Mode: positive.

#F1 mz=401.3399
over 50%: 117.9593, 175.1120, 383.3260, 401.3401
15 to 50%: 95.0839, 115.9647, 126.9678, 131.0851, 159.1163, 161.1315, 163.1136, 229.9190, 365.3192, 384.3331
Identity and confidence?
Ion formula probably C27H45O2+. Much of the strong signal is not assigned to this ion. Observed at 9.6 min.

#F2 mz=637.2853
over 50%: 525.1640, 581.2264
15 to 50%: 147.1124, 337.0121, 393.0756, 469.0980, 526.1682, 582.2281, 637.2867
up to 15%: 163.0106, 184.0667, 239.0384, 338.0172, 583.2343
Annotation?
Losses from the precursor: C4H8 to 581.2264. Small ions: 147.1124 C6H15N2O2+. Observed at 9.6 min.

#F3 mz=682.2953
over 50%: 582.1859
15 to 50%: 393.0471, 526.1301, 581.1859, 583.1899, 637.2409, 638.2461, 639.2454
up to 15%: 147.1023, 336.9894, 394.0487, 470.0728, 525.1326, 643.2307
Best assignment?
Losses from the precursor: C2H7N to 637.2409. Small ions: 147.1023 C7H15O3+. Observed at 9.7 min.

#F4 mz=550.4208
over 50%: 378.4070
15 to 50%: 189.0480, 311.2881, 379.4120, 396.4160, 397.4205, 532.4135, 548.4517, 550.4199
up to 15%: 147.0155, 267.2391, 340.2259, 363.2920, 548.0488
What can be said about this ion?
The ion is C29H61NO6P+. This scan alone may not settle the call. Observed at 9.9 min.

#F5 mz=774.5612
over 50%: 184.0731 [C5H15NO4P+]
15 to 50%: 185.0762
up to 15%: 78.9606, 98.9856, 124.9991 [C2H6O4P+], 171.1358, 184.1103 [C6H19NO3P+], 339.2870, 391.3302, 469.4608, 495.7195, 510.9256, 756.5559 [C42H79NO8P+ (H2O lost)], 758.5540
Annotation?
Probably PC 34:2;O, C42H80NO9P, as [M+H]+. Observed at 10.0 min.

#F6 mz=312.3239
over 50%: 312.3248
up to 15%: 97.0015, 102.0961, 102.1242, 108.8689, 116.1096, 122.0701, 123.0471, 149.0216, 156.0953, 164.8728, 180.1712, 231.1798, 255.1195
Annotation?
Ion formula probably C20H42NO+. This scan alone may not settle the call. Observed at 10.0 min.

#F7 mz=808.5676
over 50%: 146.9791 [C3HNO6+•], 184.0704
15 to 50%: 603.5207 [C35H71O7+], 625.5019 [C37H69O7+ (C5H14NO4P lost)], 626.5034, 749.4971 [C39H74O11P+ (C3H9N lost)], 750.4944 [C38H73NO11P+ (C4H10 lost)], 808.5652 [precursor]
up to 15%: 604.5255, 627.5195 [C37H71O7+ (C5H12NO4P lost)], 729.3802, 745.3854, 751.5040, 806.5319
Which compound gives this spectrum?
Ion formula probably C42H83NO11P+. Class: Glycerophospholipids. This scan alone may not settle the call. Observed at 10.2 min.

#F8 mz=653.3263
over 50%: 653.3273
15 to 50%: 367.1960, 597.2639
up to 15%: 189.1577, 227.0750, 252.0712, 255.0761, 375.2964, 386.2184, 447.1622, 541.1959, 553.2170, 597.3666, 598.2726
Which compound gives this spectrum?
Losses from the precursor: C4H8 to 597.2639. Observed at 10.4 min.

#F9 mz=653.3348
over 50%: 653.3336 [precursor]
15 to 50%: 161.0361, 367.1987, 447.1684, 597.2745 [C29H42N4NaO6S+ (C4H8 lost)]
up to 15%: 165.0311 [C10H6NaO+], 165.0847, 185.0761 [C4H13N2O6+], 215.1475, 235.1133, 277.9704, 286.9567, 324.2418, 598.2764
What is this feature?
Ion formula probably C33H50N4NaO6S+. Observed at 10.4 min.
Possible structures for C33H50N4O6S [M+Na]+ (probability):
Remikiren, CC(C)(C)S(=O)(=O)CC(Cc1ccccc1)C(=O)NC(Cc1cnc[nH]1)C(=O)NC(CC1CCCCC1)C(O)C(O)C1CC1: 0.47
other: 0.53

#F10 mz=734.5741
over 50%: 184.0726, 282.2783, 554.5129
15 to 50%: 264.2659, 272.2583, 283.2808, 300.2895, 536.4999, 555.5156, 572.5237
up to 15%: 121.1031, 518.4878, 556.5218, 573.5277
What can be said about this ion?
Losses from the precursor: C6H10O5 to 572.5237, C6H12O6 to 554.5129. Observed at 10.4 min.

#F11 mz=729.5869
over 50%: 184.0731 [C5H15NO4P+]
up to 15%: 65.8876, 125.0041, 163.1520, 166.0977, 185.0766, 337.2733 [C21H37O3+], 544.5046, 545.5082, 668.4857, 668.5223, 669.5068 [C38H72NO6P+•], 727.5735, 729.5931 [precursor]
What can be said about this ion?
Probably SM 36:2;O2, C41H81N2O6P, as [M+H]+. Observed at 11.0 min.

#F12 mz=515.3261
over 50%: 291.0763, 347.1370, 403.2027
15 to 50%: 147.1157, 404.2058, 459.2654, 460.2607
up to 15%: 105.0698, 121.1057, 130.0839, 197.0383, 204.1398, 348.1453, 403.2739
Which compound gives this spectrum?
Ion formula probably C31H48O4P+. Observed at 11.1 min.

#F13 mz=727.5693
over 50%: 184.0735, 668.4969 [C36H72NNaO6P+ (C3H9N lost)]
15 to 50%: 146.9812, 544.5016, 669.4991, 727.5706 [precursor]
up to 15%: 184.1068, 256.2670, 396.2727, 427.4541 [C28H59O2+], 502.3357, 543.4388, 545.5029, 587.5252
What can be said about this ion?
Ion formula probably C39H81N2NaO6P+. This scan alone may not settle the call. Observed at 11.1 min.

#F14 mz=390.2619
over 50%: 149.0231 [C8H5O3+]
15 to 50%: 150.0276
up to 15%: 109.0972, 117.9601, 121.0306, 151.0314, 164.0368, 184.8922, 186.8924, 265.9961, 294.9652, 310.1669, 313.2060, 346.1989
Which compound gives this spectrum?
Ion formula probably C23H36NO4+. Observed at 11.1 min.

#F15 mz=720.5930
over 50%: 184.0751 [C12H10NO+]
15 to 50%: 538.5234
up to 15%: 185.0806, 264.2682, 266.2840 [C18H36N+], 272.2589 [C16H34NO2+], 284.2969 [C18H38NO+], 478.3348, 520.5091 [C34H66NO2+], 539.5275, 556.5190, 557.5417, 558.5267, 720.6004
What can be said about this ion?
Ion C40H83NO7P+, likely [M+H]+ of C40H82NO7P; structure open. Class: Glycerophospholipids. This scan alone may not settle the call. Observed at 11.2 min.

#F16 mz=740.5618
over 50%: 740.5629 [precursor]
15 to 50%: 184.0747
up to 15%: 184.0204, 285.1111, 292.1623, 337.2736 [C21H37O3+], 351.2545 [C21H35O4+], 419.2541 [C21H40O6P+], 544.5160, 556.5029, 680.4997 [C39H71NO6P+ (C3H8O lost)], 681.4966, 725.1181, 738.5668
Which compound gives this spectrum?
Tentatively the lipid PC O-34:4 (C42H78NO7P, [M+H]+). This scan alone may not settle the call. Observed at 11.3 min.

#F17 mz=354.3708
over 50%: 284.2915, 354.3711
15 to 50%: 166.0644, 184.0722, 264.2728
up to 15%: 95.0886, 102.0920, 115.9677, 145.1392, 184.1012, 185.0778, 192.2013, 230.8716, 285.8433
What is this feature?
Small ions: 102.0920 C5H12NO+. Observed at 11.4 min.

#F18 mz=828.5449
over 50%: 184.0736
15 to 50%: 146.9830 [C2H5NaO4P+], 305.9839, 645.4827, 769.4802 [C43H71NaO8P+ (C3H9N lost)], 770.4824 [C43H72NaO8P+•], 828.5503 [precursor]
up to 15%: 101.0264, 207.9961, 265.2597, 327.2161, 396.3205, 463.2242, 646.4871
Annotation?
The ion is C46H80NNaO8P+. This scan alone may not settle the call. Observed at 11.7 min.

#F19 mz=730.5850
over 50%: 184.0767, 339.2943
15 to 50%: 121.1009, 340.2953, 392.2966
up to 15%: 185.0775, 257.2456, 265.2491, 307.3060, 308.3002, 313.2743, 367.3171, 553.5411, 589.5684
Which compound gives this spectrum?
Losses from the precursor: C2H8NO4P to 589.5684. Small ions: 121.1009 C9H13+. Observed at 11.7 min.

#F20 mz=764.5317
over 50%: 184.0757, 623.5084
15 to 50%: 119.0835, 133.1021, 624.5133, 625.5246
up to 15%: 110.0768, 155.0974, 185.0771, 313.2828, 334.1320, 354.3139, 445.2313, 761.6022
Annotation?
Small ions: 133.1021 C10H13+. Observed at 11.7 min.

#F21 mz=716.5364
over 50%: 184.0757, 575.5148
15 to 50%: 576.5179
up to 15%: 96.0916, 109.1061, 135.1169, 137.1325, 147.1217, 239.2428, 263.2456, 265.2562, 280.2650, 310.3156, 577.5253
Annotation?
Small ions: 137.1325 C10H17+, 135.1169 C10H15+. Observed at 11.9 min.

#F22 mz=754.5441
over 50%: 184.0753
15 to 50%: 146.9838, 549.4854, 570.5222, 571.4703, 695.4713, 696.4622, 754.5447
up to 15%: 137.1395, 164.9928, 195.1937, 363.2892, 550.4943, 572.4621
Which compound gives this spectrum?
Losses from the precursor: C3H9N to 695.4713. Observed at 12.0 min.

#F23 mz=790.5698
over 50%: 184.0760 [C12H10NO+]
15 to 50%: 502.3348, 605.5564 [C42H71NO+•], 606.5568
up to 15%: 146.9830, 185.0789, 365.9828, 478.3365, 497.2411, 503.3328, 504.3414, 607.5707, 745.4797, 780.5562
Identity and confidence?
Ion formula probably C46H81NO7P+. Class: Glycerophospholipids. Observed at 12.2 min.

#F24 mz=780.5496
over 50%: 146.9817 [C2H5NaO4P+], 184.0732
15 to 50%: 597.4834, 721.4757 [C39H71NaO8P+ (C3H9N lost)], 780.5489 [precursor]
up to 15%: 125.0003, 185.0759, 575.5013, 576.5019, 598.4860, 599.4882, 722.4799, 723.4847
What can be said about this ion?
Ion formula probably C42H80NNaO8P+. Class: Glycerophospholipids. Observed at 12.2 min.

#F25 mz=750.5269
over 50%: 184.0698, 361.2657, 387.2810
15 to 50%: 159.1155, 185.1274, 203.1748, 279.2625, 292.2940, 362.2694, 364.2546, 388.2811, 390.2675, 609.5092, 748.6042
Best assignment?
Losses from the precursor: C2H8NO4P to 609.5092. Observed at 12.3 min.

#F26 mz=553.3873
over 50%: 313.1795 [C15H30NaO3S+]
15 to 50%: 314.1823, 553.3870 [precursor]
up to 15%: 263.1958, 264.2009, 312.1674, 315.1755
Annotation?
Ion formula probably C30H58NaO5S+. Observed at 12.3 min.
Possible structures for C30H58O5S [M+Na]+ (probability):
Didodecyl 3,3'-sulphinylbispropionate, CCCCCCCCCCCCOC(=O)CC[S+]([O-])CCC(=O)OCCCCCCCCCCCC: 0.26
other: 0.74

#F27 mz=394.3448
over 50%: 394.3447 [precursor]
15 to 50%: 134.0960 [C9H12N+]
up to 15%: 106.0669, 133.0850, 135.1017, 184.9837, 185.0135, 199.0285, 282.2148, 308.2367, 322.2521 [C23H32N+ (C5H12 lost)], 323.2594 [C23H33N+•], 324.2614
What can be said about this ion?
Ion C28H44N+, likely [M+H]+ of C28H43N; structure open. Class: Benzene and substituted derivatives. Observed at 12.3 min.
Possible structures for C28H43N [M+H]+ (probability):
DODPA, CC(C)(C)CC(C)(C)c1ccc(Nc2ccc(C(C)(C)CC(C)(C)C)cc2)cc1: 0.30
CCCCCC(C)(C)c1ccc(Nc2ccc(C(C)(C)CCCCC)cc2)cc1: 0.12
CCC(C)(C)C(C)(C)c1ccc(Nc2ccc(C(C)(C)C(C)(C)CC)cc2)cc1: 0.04
other: 0.54

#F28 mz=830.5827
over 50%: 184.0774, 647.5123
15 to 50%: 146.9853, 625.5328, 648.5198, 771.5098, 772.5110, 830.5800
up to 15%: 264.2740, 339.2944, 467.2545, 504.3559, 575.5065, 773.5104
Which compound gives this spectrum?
Losses from the precursor: C3H9N to 771.5098. Observed at 12.3 min.

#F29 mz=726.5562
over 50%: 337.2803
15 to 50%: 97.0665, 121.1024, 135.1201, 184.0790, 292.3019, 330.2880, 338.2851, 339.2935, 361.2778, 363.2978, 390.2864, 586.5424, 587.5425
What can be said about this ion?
Small ions: 121.1024 C9H13+. Observed at 12.4 min.

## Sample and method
Organism: Homo sapiens
Acquired on: maXis
Material: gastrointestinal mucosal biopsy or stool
Method: organic extract, maXis
Dataset: Human dataset
